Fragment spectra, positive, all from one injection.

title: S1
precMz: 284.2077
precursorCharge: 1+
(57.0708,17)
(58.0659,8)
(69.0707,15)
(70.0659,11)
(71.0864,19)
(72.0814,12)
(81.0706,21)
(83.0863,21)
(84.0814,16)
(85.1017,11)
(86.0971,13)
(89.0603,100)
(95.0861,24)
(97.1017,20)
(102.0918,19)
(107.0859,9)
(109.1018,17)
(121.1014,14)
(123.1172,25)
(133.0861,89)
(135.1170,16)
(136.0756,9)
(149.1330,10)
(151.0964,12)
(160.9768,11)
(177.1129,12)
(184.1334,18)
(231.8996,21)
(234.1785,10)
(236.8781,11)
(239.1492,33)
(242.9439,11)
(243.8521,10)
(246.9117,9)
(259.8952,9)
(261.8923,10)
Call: Ion C12H30NO6+, likely [M+NH4]+ of C12H26O6; structure open. Likely class: Organooxygen compounds. This scan alone may not settle the call. Estimated probability 0.79. RT = 2.5 min.
Structure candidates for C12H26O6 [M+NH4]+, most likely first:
- 0.44 3,6,9,12,15-Pentaoxaheptadecan-1-ol, CCOCCOCCOCCOCCOCCO
- 0.56 not listed
Annotated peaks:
- 57.0708 C4H9+
- 69.0707 C5H9+
- 71.0864 C5H11+
- 81.0706 C6H9+
- 83.0863 C6H11+
- 85.1017 C6H13+
- 89.0603 C4H9O2+
- 95.0861 C7H11+
- 97.1017 C7H13+
- 107.0859 C8H11+
- 109.1018 C8H13+
- 121.1014 C9H13+
- 123.1172 C9H15+
- 133.0861 C6H13O3+
- 135.1170 C10H15+
- 149.1330 C11H17+
- 151.0964 C6H15O4+
- 184.1334 C10H18NO2+
- 239.1492 C10H23O6+ loss of C2H7N

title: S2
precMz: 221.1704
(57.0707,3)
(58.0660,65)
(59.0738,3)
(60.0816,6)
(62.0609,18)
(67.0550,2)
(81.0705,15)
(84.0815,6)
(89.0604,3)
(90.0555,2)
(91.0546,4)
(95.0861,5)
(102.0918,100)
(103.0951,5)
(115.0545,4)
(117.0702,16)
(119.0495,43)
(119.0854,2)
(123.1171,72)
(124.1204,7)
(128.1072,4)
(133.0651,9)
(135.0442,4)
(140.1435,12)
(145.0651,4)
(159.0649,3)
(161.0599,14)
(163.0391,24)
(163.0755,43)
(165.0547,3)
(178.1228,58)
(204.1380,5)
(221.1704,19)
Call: Small ions: 102.0918 C5H12NO+, 62.0609 C2H8NO+, 60.0816 C3H10N+, 58.0660 C3H8N+. RT = 2.6 min

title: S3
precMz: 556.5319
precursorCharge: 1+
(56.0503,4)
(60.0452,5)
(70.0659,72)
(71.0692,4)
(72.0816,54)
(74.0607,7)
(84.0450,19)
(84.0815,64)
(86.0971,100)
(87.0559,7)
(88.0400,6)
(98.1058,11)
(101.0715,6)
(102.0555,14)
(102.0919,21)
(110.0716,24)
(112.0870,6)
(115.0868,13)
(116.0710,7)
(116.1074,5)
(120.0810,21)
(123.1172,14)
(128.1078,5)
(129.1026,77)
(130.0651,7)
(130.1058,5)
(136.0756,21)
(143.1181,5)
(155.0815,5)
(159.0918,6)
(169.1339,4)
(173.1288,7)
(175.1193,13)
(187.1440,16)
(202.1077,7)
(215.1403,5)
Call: Small ions: 159.0918 C10H11N2+, 143.1181 C7H15N2O+, 130.0651 C9H8N+, 129.1026 C6H13N2O+, 123.1172 C9H15+, 120.0810 C8H10N+, 116.0710 C5H10NO2+, 115.0868 C5H11N2O+, 112.0870 C5H10N3+, 110.0716 C5H8N3+, 102.0919 C5H12NO+, 102.0555 C4H8NO2+, 101.0715 C4H9N2O+, 88.0400 C3H6NO2+, 87.0559 C3H7N2O+, 86.0971 C5H12N+, 84.0815 C5H10N+, 84.0450 C4H6NO+, 74.0607 C3H8NO+, 72.0816 C4H10N+, 70.0659 C4H8N+. Commonly read as 120.0810 (phenylalanine immonium), 110.0716 (histidine immonium), 86.0971 (leucine or isoleucine immonium), though other structures fit. RT = 2.6 min

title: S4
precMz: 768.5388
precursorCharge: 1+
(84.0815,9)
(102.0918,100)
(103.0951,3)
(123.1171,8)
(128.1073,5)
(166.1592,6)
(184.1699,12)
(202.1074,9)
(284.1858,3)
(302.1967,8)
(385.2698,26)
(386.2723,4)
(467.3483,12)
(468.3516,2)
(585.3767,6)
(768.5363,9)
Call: Small ions: 166.1592 C11H20N+, 128.1073 C7H14NO+, 123.1171 C9H15+, 102.0918 C5H12NO+, 84.0815 C5H10N+. RT = 2.6 min

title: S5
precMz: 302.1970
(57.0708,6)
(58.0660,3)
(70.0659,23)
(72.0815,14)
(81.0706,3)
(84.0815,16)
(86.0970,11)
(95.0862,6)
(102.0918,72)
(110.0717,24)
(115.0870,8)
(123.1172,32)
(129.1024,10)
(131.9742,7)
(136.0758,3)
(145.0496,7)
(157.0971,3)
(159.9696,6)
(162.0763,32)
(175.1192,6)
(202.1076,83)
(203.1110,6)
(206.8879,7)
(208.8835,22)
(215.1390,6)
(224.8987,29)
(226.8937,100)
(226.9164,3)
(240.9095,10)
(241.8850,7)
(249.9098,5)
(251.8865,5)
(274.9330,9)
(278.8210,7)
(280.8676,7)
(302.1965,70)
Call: Ion formula C15H28NO5+; adduct and structure open. This scan alone may not settle the call. Estimated probability 0.90. RT = 2.5 min.
Annotated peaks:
- 57.0708 C4H9+
- 70.0659 C4H8N+
- 72.0815 C4H10N+
- 84.0815 C5H10N+
- 86.0970 C5H12N+
- 95.0862 C7H11+
- 102.0918 C5H12NO+
- 123.1172 C9H15+
- 145.0496 C6H9O4+
- 162.0763 C6H12NO4+
- 202.1076 C9H16NO4+
- 302.1965 C15H28NO5+ (precursor)

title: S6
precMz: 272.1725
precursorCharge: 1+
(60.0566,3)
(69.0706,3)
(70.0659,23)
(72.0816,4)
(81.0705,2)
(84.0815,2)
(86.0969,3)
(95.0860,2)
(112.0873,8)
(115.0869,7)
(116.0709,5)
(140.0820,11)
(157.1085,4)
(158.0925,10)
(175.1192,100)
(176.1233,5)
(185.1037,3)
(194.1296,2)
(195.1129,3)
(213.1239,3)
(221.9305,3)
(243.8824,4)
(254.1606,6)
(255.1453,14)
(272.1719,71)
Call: Tentatively Prolylarginine, N=C(N)NCCCC(NC(=O)C1CCCN1)C(=O)O or a related isomer (C11H21N5O3, [M+H]+). Likely class: Carboxylic acids and derivatives. Estimated probability 0.61. RT = 2.5 min.
Structure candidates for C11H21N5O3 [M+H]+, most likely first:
- 0.61 Prolylarginine, N=C(N)NCCCC(NC(=O)C1CCCN1)C(=O)O
- 0.39 not listed
Annotated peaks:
- 70.0659 C4H8N+
- 112.0873 C5H10N3+
- 115.0869 C5H11N2O+
- 116.0709 C5H10NO2+
- 140.0820 C6H10N3O+
- 157.1085 C6H13N4O+
- 158.0925 C6H12N3O2+
- 175.1192 C6H15N4O2+ loss of C5H7NO
- 255.1453 C11H19N4O3+ loss of NH3
- 272.1719 C11H22N5O3+ (precursor)

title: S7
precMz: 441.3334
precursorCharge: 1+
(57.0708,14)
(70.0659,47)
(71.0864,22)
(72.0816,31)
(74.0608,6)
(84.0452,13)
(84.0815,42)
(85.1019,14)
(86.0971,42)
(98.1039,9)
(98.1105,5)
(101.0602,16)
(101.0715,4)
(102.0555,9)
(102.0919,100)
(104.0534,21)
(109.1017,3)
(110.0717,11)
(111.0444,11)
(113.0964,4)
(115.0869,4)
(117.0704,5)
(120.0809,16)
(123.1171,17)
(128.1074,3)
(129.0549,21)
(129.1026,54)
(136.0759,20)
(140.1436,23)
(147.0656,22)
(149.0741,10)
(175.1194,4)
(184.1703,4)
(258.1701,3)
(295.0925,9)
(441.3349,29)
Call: Small ions: 140.1436 C9H18N+, 136.0759 C8H10NO+, 129.1026 C6H13N2O+, 129.0549 C6H9O3+, 123.1171 C9H15+, 120.0809 C8H10N+, 117.0704 C9H9+, 111.0444 C6H7O2+, 110.0717 C5H8N3+, 102.0919 C5H12NO+, 102.0555 C4H8NO2+, 101.0602 C5H9O2+, 86.0971 C5H12N+, 85.1019 C6H13+, 84.0815 C5H10N+, 84.0452 C4H6NO+, 74.0608 C3H8NO+, 72.0816 C4H10N+, 71.0864 C5H11+, 70.0659 C4H8N+. Commonly read as 136.0759 (tyrosine immonium), 120.0809 (phenylalanine immonium), 86.0971 (leucine or isoleucine immonium), though other structures fit. Formula candidates: C24H45N2O5+ 0.33. RT = 2.6 min

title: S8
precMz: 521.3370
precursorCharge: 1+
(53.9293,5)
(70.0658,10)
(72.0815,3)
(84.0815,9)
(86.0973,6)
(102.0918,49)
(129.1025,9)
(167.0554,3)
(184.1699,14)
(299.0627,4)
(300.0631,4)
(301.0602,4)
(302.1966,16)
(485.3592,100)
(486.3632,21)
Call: Small ions: 129.1025 C6H13N2O+, 102.0918 C5H12NO+, 86.0973 C5H12N+, 84.0815 C5H10N+, 70.0658 C4H8N+. RT = 2.5 min

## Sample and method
Organism: Mus musculus
Instrument: Q Exactive Plus
Sample metadata: material: cells; treatment: imidacloprid; strain: Neuro-2a
Study: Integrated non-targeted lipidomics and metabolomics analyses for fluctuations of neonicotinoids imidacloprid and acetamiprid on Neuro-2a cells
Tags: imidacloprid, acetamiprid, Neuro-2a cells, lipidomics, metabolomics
